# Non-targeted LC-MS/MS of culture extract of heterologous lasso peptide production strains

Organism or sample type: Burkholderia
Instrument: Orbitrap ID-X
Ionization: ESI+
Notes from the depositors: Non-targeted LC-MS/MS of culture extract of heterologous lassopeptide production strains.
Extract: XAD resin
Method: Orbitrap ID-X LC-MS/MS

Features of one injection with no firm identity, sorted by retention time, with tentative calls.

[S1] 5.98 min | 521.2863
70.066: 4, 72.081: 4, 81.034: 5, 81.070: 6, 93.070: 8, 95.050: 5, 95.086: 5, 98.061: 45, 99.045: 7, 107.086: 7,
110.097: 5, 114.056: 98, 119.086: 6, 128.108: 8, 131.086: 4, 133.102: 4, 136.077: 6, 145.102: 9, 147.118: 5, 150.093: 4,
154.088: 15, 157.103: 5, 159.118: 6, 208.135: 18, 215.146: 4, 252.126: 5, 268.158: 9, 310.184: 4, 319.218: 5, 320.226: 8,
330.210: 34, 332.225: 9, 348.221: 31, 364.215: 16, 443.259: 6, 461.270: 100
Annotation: Fragments with one fitting formula: 114.056 C5H8NO2+, 107.086 C8H11+, 99.045 C5H7O2+, 98.061 C5H8NO+, 95.050 C6H7O+, 93.070 C7H9+, 81.070 C6H9+. No confident formula. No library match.

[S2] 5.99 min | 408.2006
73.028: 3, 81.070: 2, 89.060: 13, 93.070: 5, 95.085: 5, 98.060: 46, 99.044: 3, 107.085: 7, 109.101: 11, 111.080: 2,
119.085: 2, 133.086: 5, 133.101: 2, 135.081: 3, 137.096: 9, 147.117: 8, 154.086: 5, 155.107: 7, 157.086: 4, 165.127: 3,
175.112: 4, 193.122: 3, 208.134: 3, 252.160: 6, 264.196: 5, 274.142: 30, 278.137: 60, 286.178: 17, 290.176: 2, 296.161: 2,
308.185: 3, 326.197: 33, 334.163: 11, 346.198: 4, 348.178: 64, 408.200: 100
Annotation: Neutral losses: C2H4O2 to 348.178. Fragments with one fitting formula: 157.086 C8H13O3+, 155.107 C9H15O2+, 154.086 C8H12NO2+, 147.117 C11H15+, 137.096 C9H13O+, 135.081 C9H11O+, 109.101 C8H13+, 107.085 C8H11+, 99.044 C5H7O2+, 98.060 C5H8NO+, 95.085 C7H11+, 93.070 C7H9+, 89.060 C4H9O2+, 73.028 C3H5O2+. Possible markers: 89.060 (polyethylene glycol unit). Formula candidates: C19H31NNaO7+ 0.17. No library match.

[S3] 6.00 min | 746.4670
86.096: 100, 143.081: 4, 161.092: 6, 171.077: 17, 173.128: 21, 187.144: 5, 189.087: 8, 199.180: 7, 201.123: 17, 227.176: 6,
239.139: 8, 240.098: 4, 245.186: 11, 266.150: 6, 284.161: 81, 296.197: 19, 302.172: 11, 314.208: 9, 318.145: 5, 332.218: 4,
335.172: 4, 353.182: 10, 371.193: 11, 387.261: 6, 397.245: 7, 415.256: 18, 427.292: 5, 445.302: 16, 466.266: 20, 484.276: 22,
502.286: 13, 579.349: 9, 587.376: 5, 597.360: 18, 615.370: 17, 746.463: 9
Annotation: Fragments with one fitting formula: 173.128 C8H17N2O2+, 171.077 C7H11N2O3+, 161.092 C6H13N2O3+, 86.096 C5H12N+. Possible markers: 86.096 (leucine or isoleucine immonium). No confident formula. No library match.
